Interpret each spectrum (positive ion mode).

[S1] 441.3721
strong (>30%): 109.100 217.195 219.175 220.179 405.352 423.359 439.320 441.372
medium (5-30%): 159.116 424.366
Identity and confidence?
Ion formula C30H49O2+; adduct and structure open. Retention time: 9.7 min.

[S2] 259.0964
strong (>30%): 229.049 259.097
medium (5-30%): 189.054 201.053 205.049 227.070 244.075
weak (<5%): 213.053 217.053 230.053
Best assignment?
C15H15O4+; most likely C15H14O4 as [M+H]+. No structure assigned. Class: Coumarins and derivatives. Estimated probability 0.90. Retention time: 9.7 min.
Candidates for C15H14O4 [M+H]+, with the chance of each: Xanthoxyletin, COc1c2c(cc3oc(=O)ccc13)OC(C)(C)C=C2 (24%); 5-Methoxyseselin, COc1cc2c(c3oc(=O)ccc13)C=CC(C)(C)O2 (7%); something else (69%)
Assigned peaks: m/z 189.054 C11H9O3+ loss of C4H6O; m/z 205.049 C11H9O4+ loss of C4H6; m/z 227.070 C14H11O3+ loss of CH4O; m/z 229.049 C13H9O4+ loss of C2H6; m/z 259.097 precursor

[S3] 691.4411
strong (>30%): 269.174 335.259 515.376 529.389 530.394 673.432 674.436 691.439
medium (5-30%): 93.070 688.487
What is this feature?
Ion formula probably C39H63O10+. A better scan would help confirm this. Estimated probability 0.87. Retention time: 9.7 min.
Assigned peaks: m/z 93.070 C7H9+; m/z 269.174 C15H25O4+; m/z 335.259 C21H35O3+; m/z 515.376 C32H51O5+ loss of C7H12O5; m/z 529.389 C33H53O5+ loss of C6H10O5; m/z 530.394 C33H54O5+•; m/z 673.432 C39H61O9+ loss of H2O; m/z 674.436 C39H62O9+•

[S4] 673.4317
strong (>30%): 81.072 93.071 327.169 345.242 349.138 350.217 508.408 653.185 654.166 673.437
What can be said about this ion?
No confident match or formula. Retention time: 9.7 min.

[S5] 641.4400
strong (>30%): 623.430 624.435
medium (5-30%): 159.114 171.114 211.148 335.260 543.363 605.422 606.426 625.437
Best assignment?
Ion formula probably C39H61O7+. A better scan would help confirm this. Estimated probability 0.81. Retention time: 9.8 min.
Assigned peaks: m/z 211.148 C16H19+; m/z 335.260 C21H35O3+; m/z 605.422 C39H57O5+ loss of 2 H2O; m/z 606.426 C39H58O5+•; m/z 623.430 C39H59O6+ loss of H2O; m/z 624.435 C39H60O6+•

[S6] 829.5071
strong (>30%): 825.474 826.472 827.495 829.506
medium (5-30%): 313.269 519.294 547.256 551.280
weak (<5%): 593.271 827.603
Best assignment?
Ion formula probably C45H74NaO12+. Retention time: 9.8 min.

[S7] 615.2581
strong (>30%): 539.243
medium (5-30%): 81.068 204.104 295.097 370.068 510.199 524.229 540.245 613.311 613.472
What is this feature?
Ion formula probably C35H36N4NaO5+. This ion alone may not settle the call. Estimated probability 0.71. Retention time: 9.8 min.
Assigned peaks: m/z 370.068 C20H13NNaO5+; m/z 510.199 C28H29N3NaO5+ loss of C7H7N; m/z 524.229 C33H31N3NaO2+ loss of C2H5NO3

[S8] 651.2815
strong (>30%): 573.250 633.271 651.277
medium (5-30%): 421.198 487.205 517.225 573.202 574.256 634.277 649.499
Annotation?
Ion formula probably C37H39N4O7+. Estimated probability 0.57. Retention time: 9.8 min.
Assigned peaks: m/z 487.205 C35H25N3+•; m/z 573.202 C35H29N2O6+ loss of C2H10N2O; m/z 573.250 C35H33N4O4+ loss of C2H6O3; m/z 633.271 C37H37N4O6+ loss of H2O; m/z 634.277 C37H38N4O6+•; m/z 651.277 precursor

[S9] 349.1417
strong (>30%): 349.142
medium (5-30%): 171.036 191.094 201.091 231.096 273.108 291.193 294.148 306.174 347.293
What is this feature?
Ion formula probably C20H22NaO4+. A better scan would help confirm this. Retention time: 9.8 min.

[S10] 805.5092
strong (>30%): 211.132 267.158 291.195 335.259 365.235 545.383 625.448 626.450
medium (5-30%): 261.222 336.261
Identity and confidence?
Precursor loses C6H12O6 to 625.448. Retention time: 9.9 min.

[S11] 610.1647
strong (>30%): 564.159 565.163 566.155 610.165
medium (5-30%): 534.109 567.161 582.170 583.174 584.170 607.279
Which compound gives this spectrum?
Precursor loses CO to 582.170, CH2O2 to 564.159. Retention time: 9.9 min.

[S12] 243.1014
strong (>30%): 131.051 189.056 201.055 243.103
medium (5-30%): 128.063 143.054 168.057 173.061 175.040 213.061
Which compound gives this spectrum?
Ion formula C15H15O3+; adduct and structure open. A better scan would help confirm this. Estimated probability 0.96. Retention time: 10.0 min.
Candidates for C15H16O4 [M+H-H2O]+, with the chance of each: Auraptenol, C=C(C)C(O)Cc1c(OC)ccc2ccc(=O)oc12 (19%); Micromarin F, COc1ccc2ccc(=O)oc2c1CC=C(C)CO (5%); something else (76%)
Assigned peaks: m/z 128.063 C10H8+•; m/z 168.057 C12H8O+•; m/z 173.061 C11H9O2+ loss of C4H6O; m/z 175.040 C10H7O3+ loss of C5H8; m/z 189.056 C11H9O3+ loss of C4H6; m/z 201.055 C12H9O3+ loss of C3H6; m/z 243.103 precursor

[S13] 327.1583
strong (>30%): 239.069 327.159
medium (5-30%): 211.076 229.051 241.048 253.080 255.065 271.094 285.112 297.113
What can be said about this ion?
Ion formula C20H23O4+; adduct and structure open. A better scan would help confirm this. Retention time: 10.0 min.

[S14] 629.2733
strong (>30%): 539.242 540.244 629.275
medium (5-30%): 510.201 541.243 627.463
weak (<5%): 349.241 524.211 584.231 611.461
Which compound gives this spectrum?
C36H38N4NaO5+; most likely C36H38N4O5 as [M+Na]+. No structure assigned. Estimated probability 0.71. Retention time: 10.1 min.

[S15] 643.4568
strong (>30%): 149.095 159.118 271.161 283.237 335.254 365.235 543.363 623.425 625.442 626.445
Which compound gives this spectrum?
Ion formula probably C39H63O7+. A better scan would help confirm this. Retention time: 10.1 min.

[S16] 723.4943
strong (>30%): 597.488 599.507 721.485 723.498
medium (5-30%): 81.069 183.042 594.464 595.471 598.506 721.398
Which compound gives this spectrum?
Ion formula probably C41H72O8P+. A better scan would help confirm this. Retention time: 10.1 min.

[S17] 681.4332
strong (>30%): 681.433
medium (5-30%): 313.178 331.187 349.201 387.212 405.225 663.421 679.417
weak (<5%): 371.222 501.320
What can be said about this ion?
Formula candidates: C36H61N2O10+ 0.66. Top candidate: [M+H]+ of C36H60N2O10. If C36H61N2O10+: fragment formulas: 663.421 C36H59N2O9+, 501.320 C30H45O6+, 387.212 C18H31N2O7+, 371.222 C23H31O4+, 349.201 C20H29O5+, 331.187 C15H27N2O6+. Precursor loses H2O to 663.421. Retention time: 10.1 min.

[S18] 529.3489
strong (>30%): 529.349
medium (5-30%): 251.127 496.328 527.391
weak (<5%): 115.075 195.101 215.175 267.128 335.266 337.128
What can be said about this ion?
Ion formula probably C30H50NaO6+. A better scan would help confirm this. Retention time: 10.1 min.

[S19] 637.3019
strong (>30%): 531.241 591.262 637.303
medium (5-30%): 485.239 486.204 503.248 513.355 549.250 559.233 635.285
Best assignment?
C37H41N4O6+; most likely C37H40N4O6 as [M+H]+. No structure assigned. Class: Tetrapyrroles and derivatives. Estimated probability 0.75. Retention time: 10.1 min.
Candidates for C37H40N4O6 [M+H]+, with the chance of each: C=Cc1c2[nH]c(c1C)C=C1NC(=C3c4[nH]c(c(C)c4C(=O)C3C(=O)OC)C=c3[nH]c(c(C=O)c3CC)=C2)C(CCC(=O)OCC)C1C (38%); CCOC(=O)C=Cc1c(C)c2cc3cc(C)c(cc4nc(cc5nc(cc1[nH]2)C(C)=C5CCC(=O)OC)C(CCC(=O)OC)=C4C)[nH]3 (13%); CCOC(=O)C=Cc1c(C)c2cc3nc(cc4nc(cc5cc(C)c(cc1[nH]2)[nH]5)C(C)=C4CCC(=O)OC)C(CCC(=O)OC)=C3C (8%); something else (41%)
Assigned peaks: m/z 485.239 C25H33N4O6+ loss of C12H8; m/z 503.248 C34H33NO3+•; m/z 531.241 C33H31N4O3+ loss of C4H10O3; m/z 549.250 C33H33N4O4+ loss of C4H8O2; m/z 559.233 C34H31N4O4+ loss of C3H10O2; m/z 591.262 C35H35N4O5+ loss of C2H6O; m/z 637.303 precursor

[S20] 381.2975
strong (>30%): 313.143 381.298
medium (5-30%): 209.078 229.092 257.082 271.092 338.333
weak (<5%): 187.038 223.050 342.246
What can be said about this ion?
No annotation. Retention time: 10.2 min.

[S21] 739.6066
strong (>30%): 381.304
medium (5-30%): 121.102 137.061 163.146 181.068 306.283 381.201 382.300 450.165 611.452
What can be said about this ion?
Ion formula probably C42H84NaO8+. A better scan would help confirm this. Retention time: 10.3 min.

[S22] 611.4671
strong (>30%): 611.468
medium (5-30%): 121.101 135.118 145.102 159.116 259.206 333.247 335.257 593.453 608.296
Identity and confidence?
Ion formula probably C39H63O5+. Retention time: 10.3 min.

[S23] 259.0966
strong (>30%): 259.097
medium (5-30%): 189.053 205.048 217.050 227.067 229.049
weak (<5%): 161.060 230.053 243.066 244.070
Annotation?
C15H15O4+; most likely C15H14O4 as [M+H]+. No structure assigned. Class: Coumarins and derivatives. Estimated probability 0.89. Retention time: 10.3 min.
Candidates for C15H14O4 [M+H]+, with the chance of each: Xanthoxyletin, COc1c2c(cc3oc(=O)ccc13)OC(C)(C)C=C2 (24%); 5-Methoxyseselin, COc1cc2c(c3oc(=O)ccc13)C=CC(C)(C)O2 (7%); something else (69%)
Assigned peaks: m/z 161.060 C10H9O2+ loss of C5H6O2; m/z 217.050 C12H9O4+ loss of C3H6; m/z 229.049 C13H9O4+ loss of C2H6; m/z 243.066 C14H11O4+ loss of CH4; m/z 259.097 precursor

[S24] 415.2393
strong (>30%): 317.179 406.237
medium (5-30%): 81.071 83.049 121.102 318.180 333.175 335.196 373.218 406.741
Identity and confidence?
Small ions: 121.102 C9H13+, 81.071 C6H9+. Retention time: 10.4 min.

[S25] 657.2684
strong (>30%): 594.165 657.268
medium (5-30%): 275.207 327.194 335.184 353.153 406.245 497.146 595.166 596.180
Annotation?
Ion formula C37H38N4NaO6+; adduct and structure open. This ion alone may not settle the call. Retention time: 10.4 min.

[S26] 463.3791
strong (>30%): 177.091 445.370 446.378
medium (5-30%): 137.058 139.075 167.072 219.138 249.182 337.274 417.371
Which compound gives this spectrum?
Ion formula probably C29H51O4+. Estimated probability 0.83. Retention time: 10.4 min.
Candidates for C29H50O4 [M+H]+, with the chance of each: Alpha-Tocospiro A, CC(=O)C1(O)C(C)=C(C)C(=O)C12CCC(C)(CCCC(C)CCCC(C)CCCC(C)C)O2 (31%); CC(=O)C12OC(C)(CCCC(C)CCCC(C)CCCC(C)C)CCC1(O)C(=O)C(C)=C2C (6%); something else (63%)
Assigned peaks: m/z 139.075 C8H11O2+; m/z 177.091 C11H13O2+; m/z 219.138 C14H19O2+; m/z 337.274 C21H37O3+ loss of C8H14O; m/z 417.371 C28H49O2+ loss of CH2O2; m/z 445.370 C29H49O3+ loss of H2O; m/z 446.378 C29H50O3+•

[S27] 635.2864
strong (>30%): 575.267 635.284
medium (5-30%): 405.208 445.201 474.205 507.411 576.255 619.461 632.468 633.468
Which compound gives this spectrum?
C37H39N4O6+; most likely C37H38N4O6 as [M+H]+. No structure assigned. Class: Tetrapyrroles and derivatives. A better scan would help confirm this. Estimated probability 0.87. Retention time: 10.4 min.
Assigned peaks: m/z 575.267 C35H35N4O4+ loss of C2H4O2; m/z 635.284 precursor

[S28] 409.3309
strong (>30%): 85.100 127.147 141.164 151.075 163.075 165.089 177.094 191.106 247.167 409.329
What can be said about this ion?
Ion formula probably C25H45O4+. Retention time: 10.4 min.

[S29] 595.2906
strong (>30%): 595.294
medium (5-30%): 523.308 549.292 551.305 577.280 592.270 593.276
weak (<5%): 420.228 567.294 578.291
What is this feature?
Ion formula probably C35H39N4O5+. Class: Tetrapyrroles and derivatives. Estimated probability 0.59. Retention time: 10.4 min.
Candidates for C35H38N4O5 [M+H]+, with the chance of each: C=Cc1c2[nH]c(c1C)C=C1NC(=C3c4[nH]c(c(C)c4C(=O)C3C(=O)O)C=c3[nH]c(c(C)c3CC)=C2)C(CCC(=O)OC)C1C (8%); CCC1=C(C=O)c2cc3nc(c(C)c4[nH]c(c5c6[nH]c(cc1n2)c(CC)c6C(O)=C5)C(CCC(=O)O)C4C)C(C)=C3C(C)O (4%); something else (88%)
Assigned peaks: m/z 420.228 C25H30N3O3+ loss of C10H9NO2; m/z 523.308 C33H39N4O2+ loss of C2O3; m/z 567.294 C34H39N4O4+ loss of CO; m/z 577.280 C35H37N4O4+ loss of H2O; m/z 578.291 C35H38N4O4+•; m/z 595.294 precursor

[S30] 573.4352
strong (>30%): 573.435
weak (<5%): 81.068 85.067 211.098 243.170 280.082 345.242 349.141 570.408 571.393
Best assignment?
Ion formula probably C30H62NaO8+. This ion alone may not settle the call. Retention time: 10.5 min.

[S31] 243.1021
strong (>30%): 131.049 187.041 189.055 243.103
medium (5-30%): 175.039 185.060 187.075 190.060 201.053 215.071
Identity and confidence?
Precursor loses C2H4 to 215.071, C5H8 to 175.039. Retention time: 10.5 min.

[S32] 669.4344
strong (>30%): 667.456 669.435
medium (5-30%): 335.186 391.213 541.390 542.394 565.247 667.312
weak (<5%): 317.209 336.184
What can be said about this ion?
Ion formula probably C40H61O8+. A better scan would help confirm this. Estimated probability 0.80. Retention time: 10.5 min.
Assigned peaks: m/z 335.186 C19H27O5+; m/z 391.213 C22H31O6+; m/z 541.390 C34H53O5+ loss of C6H8O3; m/z 669.435 precursor

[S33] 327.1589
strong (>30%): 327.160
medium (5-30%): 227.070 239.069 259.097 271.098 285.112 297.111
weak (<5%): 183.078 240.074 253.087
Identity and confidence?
C20H23O4+; most likely C20H22O4 as [M+H]+. No structure assigned. Estimated probability 0.93. Retention time: 10.5 min.
Candidates for C20H22O4 [M+H]+, with the chance of each: Dentatin, C=CC(C)(C)c1c2c(c(OC)c3ccc(=O)oc13)C=CC(C)(C)O2 (29%); C=CC(C)(C)c1c(OC)c2c(c3ccc(=O)oc13)OC(C)(C)C=C2 (17%); something else (54%)
Assigned peaks: m/z 227.070 C14H11O3+ loss of C6H12O; m/z 239.069 C15H11O3+ loss of C5H12O; m/z 253.087 C16H13O3+ loss of C4H10O; m/z 259.097 C15H15O4+ loss of C5H8; m/z 285.112 C17H17O4+ loss of C3H6; m/z 297.111 C18H17O4+ loss of C2H6; m/z 327.160 precursor

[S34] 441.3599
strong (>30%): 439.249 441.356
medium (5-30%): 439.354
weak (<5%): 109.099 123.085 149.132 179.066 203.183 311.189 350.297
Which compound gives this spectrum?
Precursor loses C3H9NO2 to 350.297. Small ions: 149.132 C11H17+. Retention time: 10.5 min.

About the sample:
Organism: Citrus sinensis
Mass spectrometer: maXis 4G
Preparation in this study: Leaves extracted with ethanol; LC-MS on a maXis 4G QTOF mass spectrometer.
Extract: ethanol
Material: leaf
Method: maXis 4G LC-MS
Title: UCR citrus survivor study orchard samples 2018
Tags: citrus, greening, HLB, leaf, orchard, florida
